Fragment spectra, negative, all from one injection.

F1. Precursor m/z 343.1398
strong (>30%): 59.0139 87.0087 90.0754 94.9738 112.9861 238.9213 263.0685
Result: Ion formula probably C16H23O8-. This scan alone may not settle the call. Some main peaks are unassigned, so the spectrum may be mixed. The spectrum may be mixed. It comes off at 20.2 min. CE 30.

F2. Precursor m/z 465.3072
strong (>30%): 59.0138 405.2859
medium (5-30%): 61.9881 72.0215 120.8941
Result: Precursor loses C2H4O2 to 405.2859. Formula candidates: C23H45O9-, score 0.27. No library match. It comes off at 20.2 min. CE 30.

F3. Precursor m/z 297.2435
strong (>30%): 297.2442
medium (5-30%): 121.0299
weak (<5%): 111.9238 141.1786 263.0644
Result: Ion formula C18H33O3-; adduct and structure open. This scan alone may not settle the call. The spectrum may be mixed. It comes off at 20.2 min. CE 30.

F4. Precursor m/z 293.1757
strong (>30%): 193.1593 [C13H21O-] 249.1864 [C16H25O2-] 293.1770 [C17H25O4- (precursor)]
medium (5-30%): 61.9882 152.1700 208.0728 217.8650 265.1497
Result: Ion formula C17H25O4-; adduct and structure open. This scan alone may not settle the call. It comes off at 20.2 min. CE 30.

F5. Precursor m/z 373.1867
strong (>30%): 59.0139 [C2H3O2-] 61.9885 113.0612 [C6H9O2-]
medium (5-30%): 63.0472 64.0690
Result: Ion formula probably C18H29O8-. This scan alone may not settle the call. It comes off at 20.2 min. CE 30.

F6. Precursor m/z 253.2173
strong (>30%): 209.1552 [C13H21O2-] 253.2175 [C16H29O2- (precursor)]
medium (5-30%): 229.2082
Result: Ion formula C16H29O2-; adduct and structure open. This scan alone may not settle the call. It comes off at 20.2 min. CE 30.

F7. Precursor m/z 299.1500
strong (>30%): 59.0139 [C2H3O2-] 217.0024 299.1497 [C15H23O6- (precursor)]
medium (5-30%): 87.0091 [C3H3O3-]
Result: Ion formula probably C15H23O6-. This scan alone may not settle the call. The spectrum may be mixed. It comes off at 20.2 min. CE 30.

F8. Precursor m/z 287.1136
strong (>30%): 59.0138 [C2H3O2-]
medium (5-30%): 185.9635 203.9729 227.9735
weak (<5%): 72.0852 228.9816 287.1138 [C13H19O7- (precursor)]
Result: Ion formula probably C13H19O7-. The spectrum may be mixed. It comes off at 20.2 min. CE 30.

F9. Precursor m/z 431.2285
strong (>30%): 59.0139 [C2H3O2-] 87.0090 [C3H3O3-] 174.8973 197.1171 275.1310
Result: Ion formula C21H35O9-; adduct and structure open. This scan alone may not settle the call. The spectrum may be mixed. It comes off at 20.2 min. CE 30.

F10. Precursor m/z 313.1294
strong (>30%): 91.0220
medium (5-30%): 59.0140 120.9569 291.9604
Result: Ion formula probably C15H21O7-. This ion alone may not settle the call. Some main peaks are unassigned, so the spectrum may be mixed. The spectrum may be mixed. It comes off at 20.2 min. CE 30.

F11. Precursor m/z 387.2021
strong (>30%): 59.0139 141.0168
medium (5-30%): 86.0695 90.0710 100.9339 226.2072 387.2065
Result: Ion formula probably C19H31O8-. This scan alone may not settle the call. Some main peaks are unassigned, so the spectrum may be mixed. The spectrum may be mixed. It comes off at 20.2 min. CE 30.

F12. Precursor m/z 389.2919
strong (>30%): 59.0138 [C2H3O2-]
weak (<5%): 369.2865
Result: Ion formula C21H41O6-; adduct and structure open. This scan alone may not settle the call. The spectrum may be mixed. It comes off at 20.2 min. CE 30.

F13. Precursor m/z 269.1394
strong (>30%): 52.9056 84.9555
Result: Ion formula probably C14H21O5-. This scan alone may not settle the call. The spectrum may be mixed. It comes off at 20.2 min. CE 30.

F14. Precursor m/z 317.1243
strong (>30%): 57.0345 [C3H5O-] 59.0139 [C2H3O2-] 87.0090 [C3H3O3-] 99.0453 [C5H7O2-] 235.9734
medium (5-30%): 67.8913 154.1342 234.9777 305.9262
Result: Ion formula C14H21O8-; adduct and structure open. This scan alone may not settle the call. The spectrum may be mixed. It comes off at 20.2 min. CE 30.

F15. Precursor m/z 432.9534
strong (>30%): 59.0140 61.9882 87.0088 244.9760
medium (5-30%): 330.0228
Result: Likely inorganic or metal-containing ion. This scan alone may not settle the call. The spectrum may be mixed. It comes off at 20.2 min. CE 30.

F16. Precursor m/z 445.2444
strong (>30%): 59.0139 [C2H3O2-]
medium (5-30%): 97.0658 [C6H9O-] 198.9402 248.8907
Result: Ion formula probably C22H37O9-. This ion alone may not settle the call. The spectrum may be mixed. It comes off at 20.2 min. CE 30.

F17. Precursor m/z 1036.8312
strong (>30%): 281.2480 [C18H33O2-] 295.2664 307.2642 [C20H35O2-] 1036.8429 [C61H115NO9P- (precursor)]
medium (5-30%): 109.8705 309.2812
Result: [M-H]- of C61H116NO9P; a weak lead is CCCCCC=CCC=CCCCCCCCC(=O)OC(COC(=O)CCCCCCCCCCCCCCCCCCC)COP(=O)(O)OCCNC(=O)CCCCCCCCCCCCCCCCC or something close to it. Likely class: Glycerophospholipids. This scan alone may not settle the call. It comes off at 20.2 min. CE 30.
Ranked candidates for C61H116NO9P [M-H]-: CCCCCC=CCC=CCCCCCCCC(=O)OC(COC(=O)CCCCCCCCCCCCCCCCCCC)COP(=O)(O)OCCNC(=O)CCCCCCCCCCCCCCCCC, p=0.23; CCCCCC=CCC=CCCCCCCCC(=O)OCC(COP(=O)(O)OCCNC(=O)CCCCCCCCCCCCCCCCC)OC(=O)CCCCCCCCCCCCCCCCCCC, p=0.07; none of these, p=0.70

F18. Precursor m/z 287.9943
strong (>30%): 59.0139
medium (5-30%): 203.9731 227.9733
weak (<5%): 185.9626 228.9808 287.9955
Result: Precursor loses C2H4O2 to 227.9733. Formula candidates: C8H8N3O5P2-, score 0.68. The first would be C8H9N3O5P2 as [M-H]-. Under C8H8N3O5P2-: main product ions: 227.9733 C6H4N3O3P2-, 203.9731 C4H4N3O3P2-, 59.0139 C2H3O2-. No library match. It comes off at 20.2 min. CE 30.

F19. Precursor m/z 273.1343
strong (>30%): 59.0140 [C2H3O2-] 87.0092 [C3H3O3-] 213.0772 [C10H13O5-] 273.1341 [C13H21O6- (precursor)]
medium (5-30%): 74.9789 89.0828
Result: Ion formula probably C13H21O6-. It comes off at 20.2 min. CE 30.

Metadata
Sample origin: Caenorhabditis elegans
MS platform: Thermo Orbitrap ID-X Tribrid
Study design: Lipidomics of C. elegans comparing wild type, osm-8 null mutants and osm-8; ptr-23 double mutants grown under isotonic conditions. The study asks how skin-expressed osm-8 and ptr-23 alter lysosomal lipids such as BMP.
Run details: medium: NGM plates with OP50, 51 mM NaCl; genotype: osm-8(dr170) mutant; time: day 1 adult; method: negative mode lipidomics, C18; material: whole worms (day 1 adults)
Dataset: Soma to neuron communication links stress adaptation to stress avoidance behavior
